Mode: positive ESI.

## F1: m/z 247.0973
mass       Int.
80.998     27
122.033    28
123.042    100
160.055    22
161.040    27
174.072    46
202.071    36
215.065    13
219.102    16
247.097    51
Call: Neutral losses: CO to 219.102. Retention time: 0.6 min.

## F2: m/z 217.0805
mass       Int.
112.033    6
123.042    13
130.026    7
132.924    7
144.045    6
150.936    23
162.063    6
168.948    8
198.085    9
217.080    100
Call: Unknown. Retention time: 0.7 min.

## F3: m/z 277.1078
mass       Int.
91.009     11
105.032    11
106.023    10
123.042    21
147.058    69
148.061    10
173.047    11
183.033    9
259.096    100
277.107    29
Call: Best ion formula, uncertain: C15H17O5+. Retention time: 1.0 min.

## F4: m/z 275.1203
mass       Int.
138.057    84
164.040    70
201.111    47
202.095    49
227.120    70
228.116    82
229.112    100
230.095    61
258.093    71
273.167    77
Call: Likely metal adduct ion. Retention time: 2.9 min.

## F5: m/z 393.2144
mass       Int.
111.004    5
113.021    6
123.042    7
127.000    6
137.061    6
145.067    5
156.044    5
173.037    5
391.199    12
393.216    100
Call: No confident match or formula. Retention time: 3.0 min.

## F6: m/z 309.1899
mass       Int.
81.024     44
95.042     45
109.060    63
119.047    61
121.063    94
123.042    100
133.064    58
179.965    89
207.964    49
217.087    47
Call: Not annotated. Retention time: 3.3 min.

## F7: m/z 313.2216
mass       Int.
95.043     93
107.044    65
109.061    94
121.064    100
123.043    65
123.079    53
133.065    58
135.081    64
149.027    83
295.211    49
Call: Neutral losses: H2O to 295.211. Retention time: 3.3 min.

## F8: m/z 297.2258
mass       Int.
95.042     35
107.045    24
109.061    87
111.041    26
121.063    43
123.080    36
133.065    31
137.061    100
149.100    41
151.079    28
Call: Unassigned. Retention time: 3.4 min.

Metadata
Organism or sample type: Pseudo-nitzschia multistriata
Acquired on: impact HD
Material: culture supernatant (exometabolome)
Extract: methanol; C18 solid phase extraction
Dataset: Pseudo-nitzschia multistriata
